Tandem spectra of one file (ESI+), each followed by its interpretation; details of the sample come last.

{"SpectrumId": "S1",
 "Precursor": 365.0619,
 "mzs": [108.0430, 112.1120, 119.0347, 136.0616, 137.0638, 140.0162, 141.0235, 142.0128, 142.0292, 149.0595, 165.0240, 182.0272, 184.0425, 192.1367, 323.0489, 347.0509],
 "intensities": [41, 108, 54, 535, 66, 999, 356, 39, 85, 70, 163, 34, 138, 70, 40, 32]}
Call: Likely formula C16H16N2O4S2 ([M+H]+, ion C16H17N2O4S2+). Likely class: Benzene and substituted derivatives. Confidence 0.89. Observed at 269 s.
Chance of each structure for C16H16N2O4S2 [M+H]+: CC(=O)Nc1ccc(O)c(SSc2cc(NC(C)=O)ccc2O)c1 0.30; CC(=O)Nc1ccc(SSc2ccc(NC(C)=O)c(O)c2)cc1O (in silico) 0.07; none of these 0.63
Annotated peaks: 140.0162 C6H6NOS+; 141.0235 C6H7NOS+•; 149.0595 C9H9O2+; 165.0240 C8H7NOS+•; 184.0425 C8H10NO2S+

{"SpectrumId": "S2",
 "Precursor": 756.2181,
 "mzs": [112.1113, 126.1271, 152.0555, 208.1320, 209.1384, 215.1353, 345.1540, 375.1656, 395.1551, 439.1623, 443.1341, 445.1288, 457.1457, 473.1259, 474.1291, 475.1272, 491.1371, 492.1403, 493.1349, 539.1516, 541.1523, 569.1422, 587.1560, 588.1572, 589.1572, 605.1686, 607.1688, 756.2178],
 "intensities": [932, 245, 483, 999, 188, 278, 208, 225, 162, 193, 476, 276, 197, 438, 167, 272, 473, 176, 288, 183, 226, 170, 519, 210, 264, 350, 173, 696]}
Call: Small ions: 126.1271 C8H16N+, 112.1113 C7H14N+. Observed at 272 s.

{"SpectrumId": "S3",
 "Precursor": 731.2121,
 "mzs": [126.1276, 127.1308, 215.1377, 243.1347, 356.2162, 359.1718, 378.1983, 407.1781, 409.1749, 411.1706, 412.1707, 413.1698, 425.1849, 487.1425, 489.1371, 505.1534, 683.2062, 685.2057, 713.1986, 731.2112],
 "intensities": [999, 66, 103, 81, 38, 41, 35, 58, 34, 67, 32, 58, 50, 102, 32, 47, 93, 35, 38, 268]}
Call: Small ions: 126.1276 C8H16N+. Ranked ion formulas (unconfirmed): C30H39N2O19+, score 0.20. Observed at 274 s.

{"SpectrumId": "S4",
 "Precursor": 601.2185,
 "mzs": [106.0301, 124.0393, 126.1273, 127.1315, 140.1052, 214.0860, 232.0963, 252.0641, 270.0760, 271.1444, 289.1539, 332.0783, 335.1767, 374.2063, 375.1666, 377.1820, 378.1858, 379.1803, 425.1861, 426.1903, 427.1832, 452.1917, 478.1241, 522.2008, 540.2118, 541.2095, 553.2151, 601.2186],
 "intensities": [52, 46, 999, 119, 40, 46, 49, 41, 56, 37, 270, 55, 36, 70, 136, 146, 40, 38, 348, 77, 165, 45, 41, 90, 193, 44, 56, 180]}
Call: Precursor loses C6H8O6 to 425.1861. Ranked ion formulas (unconfirmed): C33H33N2O9+, score 0.69. If right, neutral C33H32N2O9, [M+H]+. Under C33H33N2O9+: main product ions: 425.1861 C27H25N2O3+, 289.1539 C16H21N2O3+, 270.0760 C15H12NO4+, 252.0641 C15H10NO3+, 232.0963 C13H14NO3+, 214.0860 C13H12NO2+, 126.1273 C8H16N+, 124.0393 C6H6NO2+. Observed at 274 s.

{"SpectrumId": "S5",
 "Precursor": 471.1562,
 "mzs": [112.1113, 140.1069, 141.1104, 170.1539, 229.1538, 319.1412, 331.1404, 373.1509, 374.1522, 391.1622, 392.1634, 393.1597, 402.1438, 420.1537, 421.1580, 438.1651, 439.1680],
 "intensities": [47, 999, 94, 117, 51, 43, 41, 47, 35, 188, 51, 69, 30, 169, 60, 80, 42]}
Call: Small ions: 170.1539 C10H20NO+, 140.1069 C8H14NO+. Observed at 276 s.

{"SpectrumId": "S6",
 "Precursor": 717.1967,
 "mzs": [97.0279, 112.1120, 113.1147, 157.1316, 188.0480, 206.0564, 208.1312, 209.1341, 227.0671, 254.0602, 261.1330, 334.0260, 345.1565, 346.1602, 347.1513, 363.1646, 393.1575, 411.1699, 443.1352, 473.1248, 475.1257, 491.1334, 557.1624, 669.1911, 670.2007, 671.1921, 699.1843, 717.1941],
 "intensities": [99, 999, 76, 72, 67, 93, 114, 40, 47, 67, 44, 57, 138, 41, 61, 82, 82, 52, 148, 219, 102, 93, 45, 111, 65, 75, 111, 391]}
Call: Precursor loses H2O to 699.1843, CH4S to 669.1911. Small ions: 112.1120 C7H14N+. Observed at 281 s.

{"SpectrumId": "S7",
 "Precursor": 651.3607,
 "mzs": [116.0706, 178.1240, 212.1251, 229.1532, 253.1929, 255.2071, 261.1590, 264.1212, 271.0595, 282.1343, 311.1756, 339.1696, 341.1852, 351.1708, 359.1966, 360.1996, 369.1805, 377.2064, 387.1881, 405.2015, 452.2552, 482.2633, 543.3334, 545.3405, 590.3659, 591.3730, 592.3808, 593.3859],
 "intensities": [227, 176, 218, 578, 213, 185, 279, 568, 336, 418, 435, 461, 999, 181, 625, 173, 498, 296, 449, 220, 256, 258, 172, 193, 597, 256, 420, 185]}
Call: Likely formula C32H50N4O10 ([M+H]+, ion C32H51N4O10+). Likely class: Carboxylic acids and derivatives. Confidence 0.89. Observed at 282 s.
Chance of each structure for C32H50N4O10 [M+H]+: CC(C)CC(NC(=O)C(Cc1ccccc1)NCC(=O)C(O)C(O)C(O)CO)C(=O)NC(CC(C)C)C(=O)N1CCCC1C(=O)O (in silico) 0.18; none of these 0.82
Annotated peaks: 116.0706 C5H10NO2+; 212.1251 C9H16N4O2+•; 229.1532 C11H21N2O3+; 255.2071 C14H27N2O2+; 261.1590 C15H21N2O2+; 282.1343 C14H20NO5+; 311.1756 C19H23N2O2+; 339.1696 C20H23N2O3+; 341.1852 C20H25N2O3+; 351.1708 C21H23N2O3+; 359.1966 C20H27N2O4+; 369.1805 C21H25N2O4+; 377.2064 C20H29N2O5+; 405.2015 C21H29N2O6+; 452.2552 C28H36O5+•; 590.3659 C31H50N4O7+•

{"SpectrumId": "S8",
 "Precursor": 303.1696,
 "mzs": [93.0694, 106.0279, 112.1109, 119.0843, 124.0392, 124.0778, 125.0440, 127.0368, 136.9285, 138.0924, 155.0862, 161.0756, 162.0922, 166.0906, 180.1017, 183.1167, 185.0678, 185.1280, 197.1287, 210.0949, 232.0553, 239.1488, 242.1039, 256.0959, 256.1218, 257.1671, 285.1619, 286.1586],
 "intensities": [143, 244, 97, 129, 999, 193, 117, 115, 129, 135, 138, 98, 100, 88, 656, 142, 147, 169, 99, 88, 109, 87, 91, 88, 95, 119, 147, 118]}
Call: Likely formula C17H22N2O3 ([M+H]+, ion C17H23N2O3+). Confidence 0.80. Observed at 285 s.
Annotated peaks: 93.0694 C7H9+; 106.0279 C6H4NO+; 112.1109 C7H14N+; 119.0843 C9H11+; 124.0392 C6H6NO2+; 180.1017 C10H14NO2+; 183.1167 C14H15+; 185.1280 C9H17N2O2+; 197.1287 C10H17N2O2+

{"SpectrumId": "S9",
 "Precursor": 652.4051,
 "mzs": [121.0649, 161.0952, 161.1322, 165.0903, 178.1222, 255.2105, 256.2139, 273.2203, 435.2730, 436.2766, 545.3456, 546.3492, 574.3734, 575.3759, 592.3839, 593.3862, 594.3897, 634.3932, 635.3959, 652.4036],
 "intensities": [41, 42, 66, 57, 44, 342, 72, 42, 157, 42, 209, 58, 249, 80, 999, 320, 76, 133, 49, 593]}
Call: Likely formula C35H57NO10 ([M+H]+, ion C35H58NO10+). Confidence 0.87. Observed at 286 s.
Chance of each structure for C35H57NO10 [M+H]+: CC(=O)OC1CC(CO)CNC12OC1CC3C4CCC5CC(OC6OC(CO)C(O)C(O)C6O)CCC5(C)C4CCC3(C)C1C2C (in silico) 0.21; none of these 0.79
Annotated peaks: 121.0649 C8H9O+; 161.0952 C11H13O+; 161.1322 C12H17+; 165.0903 C10H13O2+; 178.1222 C11H16NO+; 255.2105 C19H27+; 273.2203 C19H29O+; 435.2730 C25H39O6+; 545.3456 C32H49O7+; 574.3734 C33H52NO7+ (C2H6O3 lost); 592.3839 C33H54NO8+ (C2H4O2 lost); 634.3932 C35H56NO9+ (H2O lost); 652.4036 precursor

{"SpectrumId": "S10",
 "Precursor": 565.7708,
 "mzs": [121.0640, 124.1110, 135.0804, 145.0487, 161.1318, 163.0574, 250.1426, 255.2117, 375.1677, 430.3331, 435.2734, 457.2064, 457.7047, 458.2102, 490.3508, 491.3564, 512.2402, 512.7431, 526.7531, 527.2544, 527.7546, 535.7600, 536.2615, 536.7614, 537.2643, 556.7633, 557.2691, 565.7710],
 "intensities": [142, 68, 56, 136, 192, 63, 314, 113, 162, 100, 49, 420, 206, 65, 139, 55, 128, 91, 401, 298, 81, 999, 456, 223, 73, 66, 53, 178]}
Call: Precursor loses CH2O to 535.7600. Small ions: 161.1318 C12H17+, 135.0804 C9H11O+, 124.1110 C8H14N+. Observed at 286 s.

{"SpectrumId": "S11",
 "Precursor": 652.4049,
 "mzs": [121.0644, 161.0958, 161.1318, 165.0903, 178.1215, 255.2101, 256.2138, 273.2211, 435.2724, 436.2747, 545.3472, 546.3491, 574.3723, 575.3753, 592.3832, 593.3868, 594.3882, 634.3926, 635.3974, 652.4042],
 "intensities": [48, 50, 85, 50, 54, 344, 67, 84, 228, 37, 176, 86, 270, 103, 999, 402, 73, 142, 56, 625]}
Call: Likely formula C35H57NO10 ([M+H]+, ion C35H58NO10+). Confidence 0.87. Observed at 288 s.
Chance of each structure for C35H57NO10 [M+H]+: CC(=O)OC1CC(CO)CNC12OC1CC3C4CCC5CC(OC6OC(CO)C(O)C(O)C6O)CCC5(C)C4CCC3(C)C1C2C (in silico) 0.21; none of these 0.79
Annotated peaks: 121.0644 C8H9O+; 161.0958 C11H13O+; 161.1318 C12H17+; 165.0903 C10H13O2+; 178.1215 C11H16NO+; 255.2101 C19H27+; 273.2211 C19H29O+; 435.2724 C25H39O6+; 545.3472 C32H49O7+; 574.3723 C33H52NO7+ (C2H6O3 lost); 592.3832 C33H54NO8+ (C2H4O2 lost); 634.3926 C35H56NO9+ (H2O lost); 652.4042 precursor

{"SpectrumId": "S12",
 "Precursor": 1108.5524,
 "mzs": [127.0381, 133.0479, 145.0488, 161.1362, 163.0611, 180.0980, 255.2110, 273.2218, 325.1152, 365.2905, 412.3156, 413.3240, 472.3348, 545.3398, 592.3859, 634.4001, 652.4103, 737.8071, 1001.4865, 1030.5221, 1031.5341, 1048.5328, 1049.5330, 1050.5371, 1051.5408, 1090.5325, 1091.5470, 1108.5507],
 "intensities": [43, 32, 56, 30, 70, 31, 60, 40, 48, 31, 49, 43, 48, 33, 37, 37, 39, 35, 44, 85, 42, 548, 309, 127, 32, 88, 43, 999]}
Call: [M+H]+ of C52H85NO24; a weak lead is CC(=O)OC1C(C)CNC2C(C)C3C(CC4C5CCC6CC(OC7OC(CO)C(OC8OC(CO)C(O)C(OC9OCC(O)C(O)C9O)C8OC8OC(CO)C(O)C(O)C8O)C(O)C7O)CCC6(C)C5CCC43C)OC21O or something close to it. Likely class: Steroids and steroid derivatives. A better scan would help confirm this. Confidence 0.67. Observed at 288 s.
Chance of each structure for C52H85NO24 [M+H]+: CC(=O)OC1C(C)CNC2C(C)C3C(CC4C5CCC6CC(OC7OC(CO)C(OC8OC(CO)C(O)C(OC9OCC(O)C(O)C9O)C8OC8OC(CO)C(O)C(O)C8O)C(O)C7O)CCC6(C)C5CCC43C)OC21O 0.14; CC(=O)OC1CC(CO)CNC12OC1CC3C4CCC5CC(OC6OC(CO)C(OC7OC(CO)C(O)C(OC8OCC(O)C(O)C8O)C7OC7OC(CO)C(O)C(O)C7O)C(O)C6O)CCC5(C)C4CCC3(C)C1C2C (in silico) 0.04; none of these 0.82
Annotated peaks: 127.0381 C6H7O3+; 145.0488 C6H9O4+; 255.2110 C19H27+; 273.2218 C19H29O+; 365.2905 C19H41O6+; 413.3240 C24H45O5+; 634.4001 C28H60NO14+; 1030.5221 C50H80NO21+ (C2H6O3 lost); 1031.5341 C51H83O21+ (CH3NO3 lost); 1048.5328 C50H82NO22+ (C2H4O2 lost); 1049.5330 C50H83NO22+•; 1108.5507 precursor

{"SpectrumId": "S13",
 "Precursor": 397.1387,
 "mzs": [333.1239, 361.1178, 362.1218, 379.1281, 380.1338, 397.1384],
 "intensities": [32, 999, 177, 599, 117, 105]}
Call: Likely formula C21H20N2O6 ([M+H]+, ion C21H21N2O6+). Confidence 0.87. Observed at 289 s.
Annotated peaks: 361.1178 C21H17N2O4+ (2 H2O lost); 379.1281 C21H19N2O5+ (H2O lost); 397.1384 precursor

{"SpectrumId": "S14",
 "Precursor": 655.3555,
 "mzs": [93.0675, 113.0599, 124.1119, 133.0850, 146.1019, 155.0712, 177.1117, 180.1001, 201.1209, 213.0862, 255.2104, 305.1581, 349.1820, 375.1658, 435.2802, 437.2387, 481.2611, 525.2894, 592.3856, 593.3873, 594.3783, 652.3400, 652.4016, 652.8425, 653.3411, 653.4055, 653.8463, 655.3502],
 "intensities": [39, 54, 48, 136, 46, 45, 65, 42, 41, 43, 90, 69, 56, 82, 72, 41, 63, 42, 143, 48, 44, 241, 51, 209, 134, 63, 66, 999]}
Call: Small ions: 124.1119 C8H14N+, 113.0599 C6H9O2+. Observed at 293 s.

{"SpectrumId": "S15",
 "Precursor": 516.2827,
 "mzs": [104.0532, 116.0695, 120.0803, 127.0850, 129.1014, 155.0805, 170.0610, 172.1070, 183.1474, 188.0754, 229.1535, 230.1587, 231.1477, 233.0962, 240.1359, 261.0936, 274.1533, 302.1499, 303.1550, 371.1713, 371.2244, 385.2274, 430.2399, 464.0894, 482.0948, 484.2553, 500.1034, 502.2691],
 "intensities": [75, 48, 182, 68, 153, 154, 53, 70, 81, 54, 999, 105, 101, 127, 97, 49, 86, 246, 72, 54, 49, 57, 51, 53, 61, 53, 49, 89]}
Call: Small ions: 172.1070 C7H14N3O2+, 120.0803 C8H10N+. Commonly read as 120.0803 (phenylalanine immonium), though other structures fit. Observed at 299 s.

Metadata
The study covers: Homo sapiens, Rattus norvegicus
Mass spectrometer: maXis
Preparation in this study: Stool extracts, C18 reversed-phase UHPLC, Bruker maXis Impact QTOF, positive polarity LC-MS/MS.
Material: stool
Method: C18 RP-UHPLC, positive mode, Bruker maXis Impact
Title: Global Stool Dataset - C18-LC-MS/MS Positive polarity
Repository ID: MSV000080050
